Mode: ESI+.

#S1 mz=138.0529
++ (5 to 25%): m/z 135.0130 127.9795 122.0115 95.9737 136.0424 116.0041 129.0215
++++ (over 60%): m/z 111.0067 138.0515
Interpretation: The ion is C5H9NNaO2+. This ion alone may not settle the call. Some main peaks are unassigned, so the spectrum may be mixed. It comes off at 0.5 min.

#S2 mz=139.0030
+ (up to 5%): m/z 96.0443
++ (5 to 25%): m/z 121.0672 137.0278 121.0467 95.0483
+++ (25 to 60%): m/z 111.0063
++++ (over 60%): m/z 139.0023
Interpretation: Tentative composition C6H3O4+. A better scan would help confirm this. It comes off at 0.5 min.

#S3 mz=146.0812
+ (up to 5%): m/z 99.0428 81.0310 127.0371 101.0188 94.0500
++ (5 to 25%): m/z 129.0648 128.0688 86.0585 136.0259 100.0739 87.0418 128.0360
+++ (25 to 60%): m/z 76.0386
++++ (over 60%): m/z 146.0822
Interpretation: The ion is C6H12NO3+. A better scan would help confirm this. It comes off at 0.5 min.

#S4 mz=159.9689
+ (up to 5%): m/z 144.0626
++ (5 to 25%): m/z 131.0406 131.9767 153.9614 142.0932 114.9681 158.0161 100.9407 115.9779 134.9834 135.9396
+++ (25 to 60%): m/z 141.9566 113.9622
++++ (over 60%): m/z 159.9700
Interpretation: Mass differences fit CO2 to 115.9779. Tentative composition C4H2NO4S+. A better scan would help confirm this. It comes off at 1.2 min.

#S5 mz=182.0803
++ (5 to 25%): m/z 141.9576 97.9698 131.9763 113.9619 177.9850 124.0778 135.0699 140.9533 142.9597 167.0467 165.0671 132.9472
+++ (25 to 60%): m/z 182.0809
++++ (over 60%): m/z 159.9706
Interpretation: Likely inorganic or metal-containing ion. A better scan would help confirm this. (p = 0.76). It comes off at 0.8 min.

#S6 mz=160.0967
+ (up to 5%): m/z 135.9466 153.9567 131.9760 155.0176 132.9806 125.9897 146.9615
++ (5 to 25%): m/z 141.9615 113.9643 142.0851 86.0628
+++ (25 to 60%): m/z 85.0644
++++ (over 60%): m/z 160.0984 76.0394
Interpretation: Mass differences fit C2H5NO2 to 85.0644. Likely formula C7H13NO3 ([M+H]+, ion C7H14NO3+). A better scan would help confirm this. (p = 0.93). It comes off at 1.5 min.
Possible structures for C7H13NO3 [M+H]+ (probability): Gly-C5:0, CCCCC(=O)NCC(=O)O (6%); Isovalerylglycine, CC(C)CC(=O)NCC(=O)O (6%); none of these (88%)

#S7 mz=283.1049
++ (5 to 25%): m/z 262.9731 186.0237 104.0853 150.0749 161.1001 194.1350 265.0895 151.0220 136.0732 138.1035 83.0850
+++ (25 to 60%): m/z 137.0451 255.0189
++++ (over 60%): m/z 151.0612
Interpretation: Mass differences fit C5H8O4 to 151.0612. Formula: undetermined. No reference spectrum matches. It comes off at 1.0 min.

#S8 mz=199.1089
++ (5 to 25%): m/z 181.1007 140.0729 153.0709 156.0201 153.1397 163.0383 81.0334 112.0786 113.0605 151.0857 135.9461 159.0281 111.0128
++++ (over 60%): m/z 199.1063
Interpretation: Tentative composition C9H15N2O3+. A better scan would help confirm this. It comes off at 0.8 min.

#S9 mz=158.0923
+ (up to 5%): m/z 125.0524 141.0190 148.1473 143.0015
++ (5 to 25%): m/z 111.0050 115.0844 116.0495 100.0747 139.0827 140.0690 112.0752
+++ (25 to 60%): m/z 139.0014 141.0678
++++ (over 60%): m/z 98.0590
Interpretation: Assigned ions: 100.0747 C5H10NO+, 98.0590 C5H8NO+. Likely formula C6H11N3O2 ([M+H]+, ion C6H12N3O2+). It comes off at 0.5 min.

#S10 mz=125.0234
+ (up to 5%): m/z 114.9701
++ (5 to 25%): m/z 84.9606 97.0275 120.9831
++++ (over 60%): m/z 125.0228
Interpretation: Mass differences fit CO to 97.0275. Tentative composition C6H5O3+. Possibly formed in the source. It comes off at 0.9 min.

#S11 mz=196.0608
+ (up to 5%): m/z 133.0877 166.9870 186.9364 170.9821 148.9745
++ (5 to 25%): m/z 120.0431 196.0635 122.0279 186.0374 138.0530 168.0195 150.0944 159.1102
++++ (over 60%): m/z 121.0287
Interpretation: Mass differences fit C2H5NO2 to 121.0287. Candidate ion formulas, none certain: C9H10NO4+, score 0.78. If right, neutral C9H9NO4, [M+H]+. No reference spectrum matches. It comes off at 1.3 min.

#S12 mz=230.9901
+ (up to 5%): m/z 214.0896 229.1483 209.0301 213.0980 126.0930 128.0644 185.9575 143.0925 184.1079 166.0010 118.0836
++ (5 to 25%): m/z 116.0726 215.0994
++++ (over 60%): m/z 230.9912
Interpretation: Tentative composition C6H8KO7+. This ion alone may not settle the call. It comes off at 0.3 min.

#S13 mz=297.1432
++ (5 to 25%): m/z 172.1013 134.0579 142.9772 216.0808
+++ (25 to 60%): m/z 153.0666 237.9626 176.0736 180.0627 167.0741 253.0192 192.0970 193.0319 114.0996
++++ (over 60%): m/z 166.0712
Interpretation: Formula: undetermined. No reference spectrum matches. It comes off at 0.6 min.

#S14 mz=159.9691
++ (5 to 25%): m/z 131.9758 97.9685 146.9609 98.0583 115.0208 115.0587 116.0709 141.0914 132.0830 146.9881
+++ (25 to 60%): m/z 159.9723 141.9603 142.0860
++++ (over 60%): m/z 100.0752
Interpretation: Tentative composition C4H2NO4S+. A better scan would help confirm this. It comes off at 0.6 min.

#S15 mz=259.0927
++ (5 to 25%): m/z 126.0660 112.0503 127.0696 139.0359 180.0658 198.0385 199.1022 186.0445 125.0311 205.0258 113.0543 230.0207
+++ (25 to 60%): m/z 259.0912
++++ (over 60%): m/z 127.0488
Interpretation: The ion is C10H15N2O6+. A better scan would help confirm this. It comes off at 0.4 min.

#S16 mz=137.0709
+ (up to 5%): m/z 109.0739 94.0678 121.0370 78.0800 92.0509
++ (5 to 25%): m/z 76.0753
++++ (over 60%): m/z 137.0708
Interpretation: Tentative composition C7H9N2O+. A better scan would help confirm this. It comes off at 0.3 min.

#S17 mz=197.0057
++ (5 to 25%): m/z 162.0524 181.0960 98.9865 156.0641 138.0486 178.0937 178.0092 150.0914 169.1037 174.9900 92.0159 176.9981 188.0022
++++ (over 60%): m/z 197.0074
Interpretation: The ion is C6H6NaO6+. This ion alone may not settle the call. It comes off at 0.5 min.

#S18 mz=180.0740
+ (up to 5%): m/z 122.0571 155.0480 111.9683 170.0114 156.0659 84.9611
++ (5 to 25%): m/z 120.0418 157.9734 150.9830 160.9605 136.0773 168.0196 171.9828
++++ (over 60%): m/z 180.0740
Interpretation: Tentative composition C6H11N3NaO2+. This ion alone may not settle the call. It comes off at 0.5 min.

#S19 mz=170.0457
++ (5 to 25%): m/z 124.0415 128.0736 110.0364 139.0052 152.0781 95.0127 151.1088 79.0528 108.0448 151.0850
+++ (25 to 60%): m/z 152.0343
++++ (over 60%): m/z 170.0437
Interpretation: Mass differences fit H2O to 152.0343, C2H5NO2 to 95.0127. Main product ions: 152.0343 C7H6NO3+, 95.0127 C5H3O2+. Likely formula C7H7NO4 ([M+H]+, ion C7H8NO4+). It comes off at 1.0 min.

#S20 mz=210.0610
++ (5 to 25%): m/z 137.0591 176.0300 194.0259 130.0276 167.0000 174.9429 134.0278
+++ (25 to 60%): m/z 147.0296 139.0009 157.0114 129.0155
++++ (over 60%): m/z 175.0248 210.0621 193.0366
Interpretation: Mass differences fit H2O + NH3 to 175.0248. Fragment formulas: 175.0248 C6H7O6+, 147.0296 C5H7O5+. The ion is C6H12NO7+. It comes off at 0.4 min.

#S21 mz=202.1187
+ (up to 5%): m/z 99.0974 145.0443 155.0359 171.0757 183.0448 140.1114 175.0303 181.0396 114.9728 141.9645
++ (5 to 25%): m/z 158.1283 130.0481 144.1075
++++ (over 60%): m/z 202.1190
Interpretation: Mass differences fit CH5N to 171.0757, CO2 to 158.1283. Formula: undetermined. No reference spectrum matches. It comes off at 0.5 min.

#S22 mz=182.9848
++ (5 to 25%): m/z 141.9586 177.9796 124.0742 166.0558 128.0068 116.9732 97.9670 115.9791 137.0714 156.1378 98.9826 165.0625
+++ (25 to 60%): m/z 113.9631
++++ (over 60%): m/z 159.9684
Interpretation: Likely inorganic or metal-containing ion. (p = 0.80). It comes off at 0.7 min.

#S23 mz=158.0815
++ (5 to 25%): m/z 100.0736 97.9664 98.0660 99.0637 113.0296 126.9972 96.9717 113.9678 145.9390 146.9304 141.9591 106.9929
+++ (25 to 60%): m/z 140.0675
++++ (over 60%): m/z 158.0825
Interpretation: Tentative composition C7H12NO3+. The call may need more than this one scan. It comes off at 0.9 min.

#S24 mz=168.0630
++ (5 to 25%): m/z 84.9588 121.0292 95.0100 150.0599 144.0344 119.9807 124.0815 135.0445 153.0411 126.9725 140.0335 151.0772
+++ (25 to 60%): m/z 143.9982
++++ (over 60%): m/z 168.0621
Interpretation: The ion is C6H11NNaO3+. This ion alone may not settle the call. It comes off at 0.6 min.

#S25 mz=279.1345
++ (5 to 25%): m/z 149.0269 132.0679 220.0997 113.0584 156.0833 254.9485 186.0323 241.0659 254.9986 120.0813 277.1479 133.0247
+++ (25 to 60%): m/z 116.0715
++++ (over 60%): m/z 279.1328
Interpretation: Tentative composition C14H19N2O4+. A better scan would help confirm this. It comes off at 1.6 min.

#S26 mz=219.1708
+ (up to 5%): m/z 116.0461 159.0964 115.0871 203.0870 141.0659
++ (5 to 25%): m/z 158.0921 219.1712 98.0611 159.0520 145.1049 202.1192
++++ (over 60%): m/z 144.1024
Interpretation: Tentative composition C10H23N2O3+. (p = 0.50). It comes off at 0.3 min.

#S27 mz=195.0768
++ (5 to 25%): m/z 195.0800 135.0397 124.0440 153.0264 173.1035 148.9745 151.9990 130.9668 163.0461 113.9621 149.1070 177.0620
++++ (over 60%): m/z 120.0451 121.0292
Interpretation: Mass differences fit C2H5NO2 to 120.0451. [M+H]+ of C9H10N2O3; a weak lead is 4-Aminohippuric acid, Nc1ccc(C(=O)NCC(=O)O)cc1 or something close to it. A better scan would help confirm this. (p = 0.57). It comes off at 1.2 min.
Possible structures for C9H10N2O3 [M+H]+ (probability): 4-Aminohippuric acid, Nc1ccc(C(=O)NCC(=O)O)cc1 (36%); 4-pyridylacetylglycine, O=C(O)CNC(=O)Cc1ccncc1 (4%); none of these (60%)

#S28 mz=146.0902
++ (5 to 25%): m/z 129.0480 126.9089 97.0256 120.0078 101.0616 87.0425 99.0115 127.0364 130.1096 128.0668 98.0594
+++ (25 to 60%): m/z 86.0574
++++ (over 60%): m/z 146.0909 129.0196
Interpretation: Formula: undetermined. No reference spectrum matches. It comes off at 0.4 min.

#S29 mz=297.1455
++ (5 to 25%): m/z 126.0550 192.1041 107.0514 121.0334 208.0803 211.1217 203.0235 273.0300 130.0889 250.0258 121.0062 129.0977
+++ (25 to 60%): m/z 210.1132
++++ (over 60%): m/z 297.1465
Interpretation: Peaks explained: 210.1132 C11H16NO3+, 126.0550 C6H8NO2+. Tentative composition C14H21N2O5+. It comes off at 1.3 min.

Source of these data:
Organism or sample type: Mus musculus
MS platform: maXis
Material: urine
Treatment: poly I:C, Streptococcus
Data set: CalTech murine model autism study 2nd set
